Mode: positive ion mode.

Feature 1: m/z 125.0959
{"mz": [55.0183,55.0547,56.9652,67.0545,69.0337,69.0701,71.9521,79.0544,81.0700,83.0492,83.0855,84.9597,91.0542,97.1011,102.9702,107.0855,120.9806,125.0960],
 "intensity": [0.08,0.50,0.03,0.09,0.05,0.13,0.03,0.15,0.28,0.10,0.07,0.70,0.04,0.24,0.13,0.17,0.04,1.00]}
Precursor loses H2O to 107.0855, CO to 97.1011, C3H6 to 83.0492, C2H6O to 79.0544. Fragment formulas: 107.0855 C8H11+, 97.1011 C7H13+, 81.0700 C6H9+, 55.0547 C4H7+. Ion C8H13O+, likely [M+H]+ of C8H12O; structure open. Elutes at 247 s.

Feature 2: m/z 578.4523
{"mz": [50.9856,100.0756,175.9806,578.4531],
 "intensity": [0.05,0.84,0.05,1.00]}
Ion formula probably C33H60N3O5+. This scan alone may not settle the call. Elutes at 248 s.
Structure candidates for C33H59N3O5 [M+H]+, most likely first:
- CC(=O)NCCCCNCCCNC(=O)CCC(C)C1CCC2C3C(O)C(O)C4CC(O)CCC4(C)C3CCC12C, p=0.27
- N-acetyl-spermidine-CA, CC(=O)NCCCCNCCCNC(=O)CCC(C)C1CCC2C3C(O)CC4CC(O)CCC4(C)C3CC(O)C12C, p=0.06
- CCCCCCCCCCC#CC1CCCCC1CN1OC(CO)C(C(C)O)C1C(=O)NCCCN1CCOCC1, p=0.03
- none of these, p=0.64

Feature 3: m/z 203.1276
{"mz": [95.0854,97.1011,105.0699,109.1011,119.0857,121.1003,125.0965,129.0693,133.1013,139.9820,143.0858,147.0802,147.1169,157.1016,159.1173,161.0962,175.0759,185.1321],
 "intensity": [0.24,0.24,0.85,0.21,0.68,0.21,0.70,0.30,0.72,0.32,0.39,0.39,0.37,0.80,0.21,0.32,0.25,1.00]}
Ion C10H19O4+, likely [M+H]+ of C10H18O4; structure open. Elutes at 248 s.

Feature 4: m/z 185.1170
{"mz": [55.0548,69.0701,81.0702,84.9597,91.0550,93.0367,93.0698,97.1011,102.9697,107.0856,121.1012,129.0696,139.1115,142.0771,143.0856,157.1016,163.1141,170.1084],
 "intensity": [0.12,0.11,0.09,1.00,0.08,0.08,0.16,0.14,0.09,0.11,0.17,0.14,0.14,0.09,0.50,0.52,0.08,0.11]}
Precursor loses CH2O2 to 139.1115, CH2O2 + H2O to 121.1012. Composition C10H17O3+; not identified further. This scan alone may not settle the call. Elutes at 249 s.

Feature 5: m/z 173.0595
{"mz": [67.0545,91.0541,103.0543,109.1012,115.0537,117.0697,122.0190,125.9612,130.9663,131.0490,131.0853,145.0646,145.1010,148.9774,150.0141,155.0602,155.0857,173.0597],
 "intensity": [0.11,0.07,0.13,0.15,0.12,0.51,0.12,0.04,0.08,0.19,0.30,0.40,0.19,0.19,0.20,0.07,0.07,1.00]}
Precursor loses CO to 145.0646, C2H2O to 131.0490. Composition C11H9O2+; not identified further. Elutes at 249 s.

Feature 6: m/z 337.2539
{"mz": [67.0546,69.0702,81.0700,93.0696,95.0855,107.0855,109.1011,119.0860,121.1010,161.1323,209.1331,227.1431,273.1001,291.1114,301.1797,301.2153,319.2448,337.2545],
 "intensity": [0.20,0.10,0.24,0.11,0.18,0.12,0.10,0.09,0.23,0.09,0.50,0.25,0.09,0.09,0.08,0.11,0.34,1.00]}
Precursor loses H2O to 319.2448. By mass alone: 121.1010 C9H13+, 107.0855 C8H11+, 95.0855 C7H11+, 81.0700 C6H9+, 67.0546 C5H7+. Elutes at 249 s.

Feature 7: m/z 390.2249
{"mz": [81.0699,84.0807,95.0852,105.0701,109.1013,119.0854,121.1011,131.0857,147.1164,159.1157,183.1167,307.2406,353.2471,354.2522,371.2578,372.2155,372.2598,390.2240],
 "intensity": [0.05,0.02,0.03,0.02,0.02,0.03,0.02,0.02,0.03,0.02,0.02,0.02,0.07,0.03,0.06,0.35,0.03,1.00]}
Precursor loses H2O to 372.2155. Assigned ions: 372.2155 C20H31NNaO4+, 147.1164 C11H15+, 95.0852 C7H11+, 81.0699 C6H9+. Ion formula probably C20H33NNaO5+. Elutes at 249 s.

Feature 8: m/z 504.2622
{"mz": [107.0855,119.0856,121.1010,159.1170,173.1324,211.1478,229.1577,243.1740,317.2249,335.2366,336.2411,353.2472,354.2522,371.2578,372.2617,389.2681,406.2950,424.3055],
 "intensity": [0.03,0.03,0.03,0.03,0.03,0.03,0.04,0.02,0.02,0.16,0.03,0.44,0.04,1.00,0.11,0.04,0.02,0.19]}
Precursor loses SO3 to 424.3055. Ion C24H42NO8S+, likely [M+NH4]+ of C24H38O8S; structure open. Elutes at 251 s.

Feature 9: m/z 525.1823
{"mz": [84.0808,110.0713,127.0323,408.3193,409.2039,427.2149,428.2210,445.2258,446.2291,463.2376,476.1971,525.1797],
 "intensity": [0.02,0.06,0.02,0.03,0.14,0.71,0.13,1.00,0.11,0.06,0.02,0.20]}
Precursor loses SO3 to 445.2258. By mass alone: 110.0713 C5H8N3+. Elutes at 251 s.

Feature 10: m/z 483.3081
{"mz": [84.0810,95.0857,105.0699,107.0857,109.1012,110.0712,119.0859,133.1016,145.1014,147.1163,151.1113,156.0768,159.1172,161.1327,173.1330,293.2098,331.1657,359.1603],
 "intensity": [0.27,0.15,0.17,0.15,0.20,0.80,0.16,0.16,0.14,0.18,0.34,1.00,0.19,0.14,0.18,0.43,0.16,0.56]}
By mass alone: 159.1172 C12H15+, 156.0768 C6H10N3O2+, 110.0712 C5H8N3+, 109.1012 C8H13+, 84.0810 C5H10N+. Elutes at 252 s.

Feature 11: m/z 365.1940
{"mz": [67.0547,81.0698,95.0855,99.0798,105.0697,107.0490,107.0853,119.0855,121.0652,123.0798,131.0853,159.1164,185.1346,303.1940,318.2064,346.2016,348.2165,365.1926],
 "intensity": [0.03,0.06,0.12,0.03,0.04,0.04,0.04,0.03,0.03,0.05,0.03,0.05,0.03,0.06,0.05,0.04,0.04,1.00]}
By mass alone: 159.1164 C12H15+, 107.0490 C7H7O+, 105.0697 C8H9+, 95.0855 C7H11+, 81.0698 C6H9+. Elutes at 252 s.

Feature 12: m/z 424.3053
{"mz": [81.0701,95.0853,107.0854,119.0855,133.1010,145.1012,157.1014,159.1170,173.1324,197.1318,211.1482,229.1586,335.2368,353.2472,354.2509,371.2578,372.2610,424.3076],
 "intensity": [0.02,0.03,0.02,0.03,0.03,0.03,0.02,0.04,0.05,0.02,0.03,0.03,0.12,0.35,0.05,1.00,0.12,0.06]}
Fragments: 371.2578 C24H35O3+, 353.2472 C24H33O2+, 335.2368 C24H31O+, 173.1324 C13H17+, 159.1170 C12H15+. Likely 3-Dehydrocholic acid, CC(CCC(=O)O)C1CCC2C3C(O)CC4CC(=O)CCC4(C)C3CC(O)C12C or a close isomer (C24H38O5, [M+NH4]+). Likely class: Steroids and steroid derivatives. Elutes at 253 s.
Structure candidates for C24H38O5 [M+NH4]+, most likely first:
- 3-Dehydrocholic acid, CC(CCC(=O)O)C1CCC2C3C(O)CC4CC(=O)CCC4(C)C3CC(O)C12C, p=0.39
- none of these, p=0.61

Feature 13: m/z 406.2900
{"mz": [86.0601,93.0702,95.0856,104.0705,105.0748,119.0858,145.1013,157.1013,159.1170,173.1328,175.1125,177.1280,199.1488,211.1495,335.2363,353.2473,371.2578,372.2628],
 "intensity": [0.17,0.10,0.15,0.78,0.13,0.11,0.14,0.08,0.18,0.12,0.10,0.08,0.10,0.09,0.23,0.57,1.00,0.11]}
By mass alone: 159.1170 C12H15+, 145.1013 C11H13+, 104.0705 C4H10NO2+, 95.0856 C7H11+, 86.0601 C4H8NO+. Elutes at 253 s.

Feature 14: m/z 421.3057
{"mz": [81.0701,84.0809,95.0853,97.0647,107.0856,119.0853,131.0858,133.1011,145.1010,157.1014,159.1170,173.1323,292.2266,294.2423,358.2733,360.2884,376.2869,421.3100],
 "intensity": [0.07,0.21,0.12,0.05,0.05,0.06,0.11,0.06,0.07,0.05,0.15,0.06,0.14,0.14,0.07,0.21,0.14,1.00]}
By mass alone: 159.1170 C12H15+, 131.0858 C10H11+, 95.0853 C7H11+, 84.0809 C5H10N+, 81.0701 C6H9+. Tentative formulas, best first: C24H41N2O4+, score 0.78. Top candidate: [M+H]+ of C24H40N2O4. Elutes at 254 s.

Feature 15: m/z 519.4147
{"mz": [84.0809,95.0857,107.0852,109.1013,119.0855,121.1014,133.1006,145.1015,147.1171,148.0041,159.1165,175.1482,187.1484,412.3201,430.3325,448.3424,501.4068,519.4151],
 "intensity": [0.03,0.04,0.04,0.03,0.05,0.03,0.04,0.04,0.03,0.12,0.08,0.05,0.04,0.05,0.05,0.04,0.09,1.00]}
Ion formula probably C31H55N2O4+. Elutes at 254 s.

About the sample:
Source: Mus musculus
MS platform: Q Exactive
Treatment: MV
Sleep: sleep deprivation
Strain: C57BL/6N
Latitude and longitude as deposited: 42.06 N, 87.67 W
Time: pre sleep deprivation
Material: stool
Extract: methanol-water (1:1)
Method: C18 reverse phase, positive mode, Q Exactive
Data set: ONR Primary - Stool
Repository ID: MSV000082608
